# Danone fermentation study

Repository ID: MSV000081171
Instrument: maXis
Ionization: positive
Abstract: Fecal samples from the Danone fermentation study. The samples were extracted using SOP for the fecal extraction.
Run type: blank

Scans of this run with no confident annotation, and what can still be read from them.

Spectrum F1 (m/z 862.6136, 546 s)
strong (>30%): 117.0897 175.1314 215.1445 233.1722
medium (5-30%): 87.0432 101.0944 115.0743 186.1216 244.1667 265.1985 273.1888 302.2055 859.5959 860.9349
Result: Low-mass fragments fit 87.0432 C4H7O2+.

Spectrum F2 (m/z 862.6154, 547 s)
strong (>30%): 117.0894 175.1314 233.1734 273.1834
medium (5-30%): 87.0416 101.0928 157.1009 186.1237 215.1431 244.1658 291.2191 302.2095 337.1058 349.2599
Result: Low-mass fragments fit 157.1009 C12H13+.

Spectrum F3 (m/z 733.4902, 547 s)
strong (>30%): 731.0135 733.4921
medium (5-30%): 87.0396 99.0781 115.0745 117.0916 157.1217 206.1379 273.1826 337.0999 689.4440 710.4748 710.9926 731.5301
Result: Low-mass fragments fit 117.0916 C6H13O2+.

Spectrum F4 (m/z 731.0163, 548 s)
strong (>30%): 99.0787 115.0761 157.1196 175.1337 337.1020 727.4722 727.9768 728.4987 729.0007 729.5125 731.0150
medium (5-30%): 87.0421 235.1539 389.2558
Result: Low-mass fragments fit 115.0761 C6H11O2+.

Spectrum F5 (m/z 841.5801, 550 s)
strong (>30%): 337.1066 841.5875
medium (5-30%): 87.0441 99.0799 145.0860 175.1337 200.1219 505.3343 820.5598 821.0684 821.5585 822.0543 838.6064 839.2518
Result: Low-mass fragments fit 145.0860 C7H13O3+, 87.0441 C4H7O2+.

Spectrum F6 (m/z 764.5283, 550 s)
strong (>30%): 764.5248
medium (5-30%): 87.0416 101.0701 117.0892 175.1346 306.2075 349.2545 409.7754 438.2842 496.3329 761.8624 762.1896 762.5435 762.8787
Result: Low-mass fragments fit 101.0701 C4H9N2O+.

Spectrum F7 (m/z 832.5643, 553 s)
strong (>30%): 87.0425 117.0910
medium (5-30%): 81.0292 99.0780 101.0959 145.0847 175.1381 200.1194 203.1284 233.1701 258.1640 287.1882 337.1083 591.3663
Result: Low-mass fragments fit 117.0910 C6H13O2+.

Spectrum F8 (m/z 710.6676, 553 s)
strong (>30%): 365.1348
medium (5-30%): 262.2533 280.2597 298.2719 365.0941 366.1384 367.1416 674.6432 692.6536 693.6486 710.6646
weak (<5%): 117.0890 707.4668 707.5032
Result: Ion formula C44H88NO5+; adduct and structure open. A better scan would help confirm this.

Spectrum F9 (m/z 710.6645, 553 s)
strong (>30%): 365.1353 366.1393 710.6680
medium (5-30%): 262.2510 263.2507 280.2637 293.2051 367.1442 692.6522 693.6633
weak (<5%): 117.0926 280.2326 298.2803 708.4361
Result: Best ion formula, uncertain: C44H88NO5+. A better scan would help confirm this.

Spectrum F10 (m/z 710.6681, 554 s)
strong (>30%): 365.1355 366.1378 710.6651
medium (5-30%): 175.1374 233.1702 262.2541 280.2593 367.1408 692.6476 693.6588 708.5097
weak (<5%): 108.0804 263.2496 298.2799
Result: Best ion formula, uncertain: C44H88NO5+. A better scan would help confirm this.

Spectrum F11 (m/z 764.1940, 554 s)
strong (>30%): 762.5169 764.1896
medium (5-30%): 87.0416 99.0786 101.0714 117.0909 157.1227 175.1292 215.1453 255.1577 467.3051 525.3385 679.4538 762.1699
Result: Low-mass fragments fit 157.1227 C9H17O2+, 101.0714 C4H9N2O+.

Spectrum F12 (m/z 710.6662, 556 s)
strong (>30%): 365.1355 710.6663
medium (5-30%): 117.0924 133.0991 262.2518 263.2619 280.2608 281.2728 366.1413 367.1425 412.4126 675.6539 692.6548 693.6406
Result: Best ion formula, uncertain: C44H88NO5+.

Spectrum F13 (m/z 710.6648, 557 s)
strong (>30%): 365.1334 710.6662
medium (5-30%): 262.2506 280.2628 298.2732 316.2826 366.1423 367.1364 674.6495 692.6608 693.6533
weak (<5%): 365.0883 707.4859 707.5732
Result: Best ion formula, uncertain: C44H88NO5+. A better scan would help confirm this.

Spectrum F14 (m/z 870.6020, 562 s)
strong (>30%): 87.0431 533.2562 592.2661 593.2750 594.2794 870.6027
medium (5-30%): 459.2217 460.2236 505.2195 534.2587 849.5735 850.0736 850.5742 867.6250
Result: Low-mass fragments fit 87.0431 C4H7O2+.

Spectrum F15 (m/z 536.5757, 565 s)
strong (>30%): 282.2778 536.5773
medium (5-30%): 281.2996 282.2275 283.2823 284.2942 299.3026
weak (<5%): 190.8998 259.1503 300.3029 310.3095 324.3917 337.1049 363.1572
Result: Best ion formula, uncertain: C36H74NO+. A better scan would help confirm this.
Peaks:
  282.2778: C18H36NO+
  284.2942: C18H38NO+
  536.5773: C36H74NO+ precursor
Candidates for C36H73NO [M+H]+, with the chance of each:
  0.15 N-octadecyloctadecanamide, CCCCCCCCCCCCCCCCCCNC(=O)CCCCCCCCCCCCCCCCC
  0.04 N-octadecyloctadecan-1-imine oxide, CCCCCCCCCCCCCCCCCC=[N+]([O-])CCCCCCCCCCCCCCCCCC
  0.81 other

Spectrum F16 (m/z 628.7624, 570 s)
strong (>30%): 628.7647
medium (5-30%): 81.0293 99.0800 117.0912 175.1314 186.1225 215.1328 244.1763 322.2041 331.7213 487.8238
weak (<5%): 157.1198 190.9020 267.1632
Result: Likely inorganic or metal-containing ion. A better scan would help confirm this.

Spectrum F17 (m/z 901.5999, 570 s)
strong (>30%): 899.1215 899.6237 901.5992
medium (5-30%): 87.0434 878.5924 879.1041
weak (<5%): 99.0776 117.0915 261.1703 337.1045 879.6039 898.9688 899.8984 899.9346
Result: Low-mass fragments fit 117.0915 C6H13O2+, 87.0434 C4H7O2+.

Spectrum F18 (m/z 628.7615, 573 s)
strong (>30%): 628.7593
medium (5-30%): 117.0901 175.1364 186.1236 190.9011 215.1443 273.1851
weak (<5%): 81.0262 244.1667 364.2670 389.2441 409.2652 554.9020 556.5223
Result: Likely inorganic or metal-containing ion. A better scan would help confirm this.

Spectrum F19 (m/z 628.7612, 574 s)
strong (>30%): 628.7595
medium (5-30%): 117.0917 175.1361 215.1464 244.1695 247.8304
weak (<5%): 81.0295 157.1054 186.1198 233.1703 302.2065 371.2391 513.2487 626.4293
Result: Likely inorganic or metal-containing ion. A better scan would help confirm this.

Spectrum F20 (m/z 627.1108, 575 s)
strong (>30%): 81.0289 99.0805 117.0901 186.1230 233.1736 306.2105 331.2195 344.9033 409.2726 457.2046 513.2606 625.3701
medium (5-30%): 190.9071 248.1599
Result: Best ion formula, uncertain: C20H29N4O15P2+.
Peaks:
  99.0805: C6H11O+
  117.0901: C6H13O2+
  186.1230: C8H16N3O2+
  233.1736: C12H25O4+
  248.1599: C10H22N3O4+
Candidates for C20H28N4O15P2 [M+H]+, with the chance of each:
  0.21 Cc1cn(C2CC(O)C(COP(=O)(O)OC3CC(n4cc(C)c(=O)[nH]c4=O)OC3COP(=O)(O)O)O2)c(=O)[nH]c1=O
  0.11 Cc1cn(C2CC(OP(=O)(O)O)C(COP(=O)(O)OC3CC(n4cc(C)c(=O)[nH]c4=O)OC3CO)O2)c(=O)[nH]c1=O
  0.05 Cc1cn(C2CC(O)C(COP(=O)(O)OC3OC(n4cc(C)c(=O)[nH]c4=O)CC3COP(=O)(O)O)O2)c(=O)[nH]c1=O
  0.63 other

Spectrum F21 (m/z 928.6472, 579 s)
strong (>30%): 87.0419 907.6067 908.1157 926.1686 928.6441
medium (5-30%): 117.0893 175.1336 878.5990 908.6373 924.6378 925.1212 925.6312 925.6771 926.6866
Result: Losses from the precursor: HF to 908.6373.

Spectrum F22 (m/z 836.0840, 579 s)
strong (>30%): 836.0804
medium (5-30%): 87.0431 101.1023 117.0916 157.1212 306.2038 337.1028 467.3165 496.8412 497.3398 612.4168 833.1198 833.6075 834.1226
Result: Low-mass fragments fit 117.0916 C6H13O2+, 87.0431 C4H7O2+.

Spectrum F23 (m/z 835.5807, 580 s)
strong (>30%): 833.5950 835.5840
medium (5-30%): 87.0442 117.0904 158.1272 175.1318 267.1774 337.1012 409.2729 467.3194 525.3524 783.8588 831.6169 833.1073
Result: Low-mass fragments fit 87.0442 C4H7O2+.

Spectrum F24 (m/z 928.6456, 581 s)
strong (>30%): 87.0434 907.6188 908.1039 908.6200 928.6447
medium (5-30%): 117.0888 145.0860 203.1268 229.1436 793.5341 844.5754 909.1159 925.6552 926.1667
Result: Low-mass fragments fit 145.0860 C7H13O3+, 87.0434 C4H7O2+.

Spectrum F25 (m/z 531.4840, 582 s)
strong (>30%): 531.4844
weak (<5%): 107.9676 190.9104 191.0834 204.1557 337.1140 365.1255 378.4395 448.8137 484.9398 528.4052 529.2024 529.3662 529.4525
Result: Best ion formula, uncertain: C32H64N2NaO2+. Another ion of the same compound would help confirm this.

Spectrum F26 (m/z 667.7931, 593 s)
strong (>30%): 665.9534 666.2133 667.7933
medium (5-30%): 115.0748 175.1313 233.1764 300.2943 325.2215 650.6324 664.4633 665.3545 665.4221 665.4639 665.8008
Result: Likely inorganic or metal-containing ion. A better scan would help confirm this.

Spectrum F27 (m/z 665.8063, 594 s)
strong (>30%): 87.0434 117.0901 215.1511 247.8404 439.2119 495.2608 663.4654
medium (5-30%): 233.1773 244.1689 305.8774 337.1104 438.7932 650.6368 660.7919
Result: Likely inorganic or metal-containing ion. A better scan would help confirm this.

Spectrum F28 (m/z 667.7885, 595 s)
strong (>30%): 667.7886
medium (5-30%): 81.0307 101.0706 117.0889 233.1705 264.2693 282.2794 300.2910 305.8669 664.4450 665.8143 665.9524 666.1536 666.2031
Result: Likely inorganic or metal-containing ion. A better scan would help confirm this.

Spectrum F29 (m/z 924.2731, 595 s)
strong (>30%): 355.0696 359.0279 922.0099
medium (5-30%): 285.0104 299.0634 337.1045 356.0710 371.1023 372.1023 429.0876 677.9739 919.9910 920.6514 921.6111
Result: Likely siloxane background ion.
